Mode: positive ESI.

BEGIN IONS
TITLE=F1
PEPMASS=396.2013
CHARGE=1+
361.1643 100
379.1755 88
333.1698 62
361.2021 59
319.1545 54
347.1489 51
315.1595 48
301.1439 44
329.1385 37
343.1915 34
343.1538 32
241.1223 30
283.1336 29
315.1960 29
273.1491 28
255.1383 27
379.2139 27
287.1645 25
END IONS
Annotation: Fragments: 379.1755 C20H27O7+, 333.1698 C19H25O5+, 319.1545 C18H23O5+, 315.1595 C19H23O4+. Ion C20H30NO7+, likely [M+NH4]+ of C20H26O7; structure open. (p = 0.96). It comes off at 7.7 min.

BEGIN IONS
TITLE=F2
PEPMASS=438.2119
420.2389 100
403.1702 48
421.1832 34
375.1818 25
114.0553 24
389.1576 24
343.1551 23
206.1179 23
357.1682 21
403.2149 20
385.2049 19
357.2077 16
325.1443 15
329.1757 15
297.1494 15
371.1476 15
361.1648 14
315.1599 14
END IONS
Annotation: Composition C22H32NO8+; not identified further. It comes off at 7.6 min.

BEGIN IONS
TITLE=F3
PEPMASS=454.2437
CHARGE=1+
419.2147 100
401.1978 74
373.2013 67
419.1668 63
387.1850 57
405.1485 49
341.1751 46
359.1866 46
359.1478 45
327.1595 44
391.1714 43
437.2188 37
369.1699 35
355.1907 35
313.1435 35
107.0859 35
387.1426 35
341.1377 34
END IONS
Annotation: Composition C23H36NO8+; not identified further. It comes off at 7.6 min.

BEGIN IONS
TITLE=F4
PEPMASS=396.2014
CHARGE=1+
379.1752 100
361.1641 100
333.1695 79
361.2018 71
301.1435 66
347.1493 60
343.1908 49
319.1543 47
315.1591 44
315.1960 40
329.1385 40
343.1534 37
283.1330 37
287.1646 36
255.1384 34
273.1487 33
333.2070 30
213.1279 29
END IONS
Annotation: Main product ions: 347.1493 C19H23O6+, 301.1435 C18H21O4+. Ion C20H30NO7+, likely [M+NH4]+ of C20H26O7; structure open. (p = 0.97). It comes off at 7.8 min.

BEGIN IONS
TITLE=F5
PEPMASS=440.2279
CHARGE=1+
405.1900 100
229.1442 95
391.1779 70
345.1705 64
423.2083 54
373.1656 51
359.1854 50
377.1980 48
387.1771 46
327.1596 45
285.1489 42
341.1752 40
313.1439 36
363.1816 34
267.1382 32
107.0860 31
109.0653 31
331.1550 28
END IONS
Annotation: Fragment formulas: 373.1656 C21H25O6+, 345.1705 C20H25O5+, 229.1442 C12H21O4+. Composition C22H34NO8+; not identified further. (p = 1.00). It comes off at 7.8 min.

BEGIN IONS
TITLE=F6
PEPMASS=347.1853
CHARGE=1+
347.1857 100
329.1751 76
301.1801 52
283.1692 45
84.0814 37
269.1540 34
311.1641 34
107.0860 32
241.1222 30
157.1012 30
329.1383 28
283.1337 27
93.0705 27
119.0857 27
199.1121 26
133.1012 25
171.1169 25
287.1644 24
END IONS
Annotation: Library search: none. Formula: undetermined. Precursor loses H2O to 329.1751, 2 H2O to 311.1641, CH2O2 to 301.1801, CH2O2 + H2O to 283.1692. Fragments with one fitting formula: 157.1012 C12H13+, 119.0857 C9H11+, 107.0860 C8H11+, 93.0705 C7H9+, 84.0814 C5H10N+. Commonly read as 84.0814 (lysine or pipecolate immonium), though other structures fit. It comes off at 7.6 min.

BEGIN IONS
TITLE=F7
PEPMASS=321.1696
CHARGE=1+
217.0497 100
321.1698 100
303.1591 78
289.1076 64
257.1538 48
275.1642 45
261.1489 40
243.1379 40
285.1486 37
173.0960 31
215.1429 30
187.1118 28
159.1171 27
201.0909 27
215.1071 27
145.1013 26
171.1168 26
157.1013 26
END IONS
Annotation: Ion C18H25O5+, likely [M+H]+ of C18H24O5; structure open. (p = 0.84). It comes off at 7.7 min.

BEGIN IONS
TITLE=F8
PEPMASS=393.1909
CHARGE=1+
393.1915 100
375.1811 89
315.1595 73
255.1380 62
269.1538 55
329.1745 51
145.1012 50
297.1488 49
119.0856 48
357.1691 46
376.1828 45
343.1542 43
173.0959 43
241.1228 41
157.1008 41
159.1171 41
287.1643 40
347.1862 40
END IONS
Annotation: Fragments: 375.1811 C21H27O6+, 315.1595 C19H23O4+, 255.1380 C17H19O2+. Ion C21H29O7+, likely [M+H]+ of C21H28O7; structure open. (p = 0.76). It comes off at 7.6 min.

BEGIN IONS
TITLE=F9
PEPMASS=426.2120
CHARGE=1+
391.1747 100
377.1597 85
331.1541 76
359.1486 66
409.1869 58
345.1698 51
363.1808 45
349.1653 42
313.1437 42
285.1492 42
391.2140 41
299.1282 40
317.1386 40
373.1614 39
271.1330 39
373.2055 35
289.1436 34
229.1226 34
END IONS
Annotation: Ion C21H32NO8+, likely [M+NH4]+ of C21H28O8; structure open. (p = 0.93). It comes off at 7.7 min.

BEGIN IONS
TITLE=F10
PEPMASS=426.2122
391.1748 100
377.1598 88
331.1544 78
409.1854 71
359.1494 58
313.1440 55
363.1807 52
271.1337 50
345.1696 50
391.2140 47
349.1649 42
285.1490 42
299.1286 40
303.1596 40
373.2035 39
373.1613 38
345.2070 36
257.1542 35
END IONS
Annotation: Fragments: 377.1598 C20H25O7+, 331.1544 C19H23O5+. Ion C21H32NO8+, likely [M+NH4]+ of C21H28O8; structure open. (p = 0.90). It comes off at 7.8 min.

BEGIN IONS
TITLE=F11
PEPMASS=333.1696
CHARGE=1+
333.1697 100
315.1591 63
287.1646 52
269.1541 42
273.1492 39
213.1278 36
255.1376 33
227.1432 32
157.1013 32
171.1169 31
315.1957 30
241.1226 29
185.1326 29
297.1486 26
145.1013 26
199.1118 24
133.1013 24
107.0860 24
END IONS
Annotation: Composition C19H25O5+; not identified further. (p = 1.00). It comes off at 7.7 min.

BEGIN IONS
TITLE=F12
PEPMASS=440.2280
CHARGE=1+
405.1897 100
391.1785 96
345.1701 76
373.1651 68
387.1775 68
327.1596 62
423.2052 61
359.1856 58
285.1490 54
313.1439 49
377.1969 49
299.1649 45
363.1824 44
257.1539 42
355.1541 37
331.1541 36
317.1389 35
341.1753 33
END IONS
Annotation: Peaks explained: 377.1969 C21H29O6+, 373.1651 C21H25O6+, 359.1856 C21H27O5+, 345.1701 C20H25O5+, 327.1596 C20H23O4+, 313.1439 C19H21O4+. Composition C22H34NO8+; not identified further. (p = 1.00). It comes off at 8.0 min.

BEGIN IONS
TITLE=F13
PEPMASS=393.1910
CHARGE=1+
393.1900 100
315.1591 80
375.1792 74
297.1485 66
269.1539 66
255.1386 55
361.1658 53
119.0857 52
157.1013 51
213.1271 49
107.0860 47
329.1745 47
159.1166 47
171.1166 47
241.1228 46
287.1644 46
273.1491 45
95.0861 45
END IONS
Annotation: Ion C21H29O7+, likely [M+H]+ of C21H28O7; structure open. (p = 0.87). It comes off at 7.8 min.

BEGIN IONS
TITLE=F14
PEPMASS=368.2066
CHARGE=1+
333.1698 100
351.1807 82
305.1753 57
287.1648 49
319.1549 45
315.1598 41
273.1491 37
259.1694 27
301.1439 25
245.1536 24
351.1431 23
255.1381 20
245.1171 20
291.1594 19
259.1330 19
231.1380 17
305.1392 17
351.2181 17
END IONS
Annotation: Ion C19H30NO6+, likely [M+NH4]+ of C19H26O6; structure open. (p = 0.96). It comes off at 7.6 min.

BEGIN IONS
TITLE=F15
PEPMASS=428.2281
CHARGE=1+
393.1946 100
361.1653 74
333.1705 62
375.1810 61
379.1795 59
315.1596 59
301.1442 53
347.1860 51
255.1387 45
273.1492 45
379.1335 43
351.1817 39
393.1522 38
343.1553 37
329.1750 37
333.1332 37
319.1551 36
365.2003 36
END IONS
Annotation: Ion C21H34NO8+, likely [M+NH4]+ of C21H30O8; structure open. (p = 0.96). It comes off at 7.6 min.

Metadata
Source given for the study: environmental samples
Mass spectrometer: Q Exactive
Preparation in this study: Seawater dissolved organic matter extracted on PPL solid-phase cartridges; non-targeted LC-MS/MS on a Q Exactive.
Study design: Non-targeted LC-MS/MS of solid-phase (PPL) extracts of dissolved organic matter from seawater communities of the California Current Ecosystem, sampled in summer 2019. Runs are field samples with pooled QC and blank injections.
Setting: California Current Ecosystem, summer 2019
Extract: PPL solid-phase extraction
Material: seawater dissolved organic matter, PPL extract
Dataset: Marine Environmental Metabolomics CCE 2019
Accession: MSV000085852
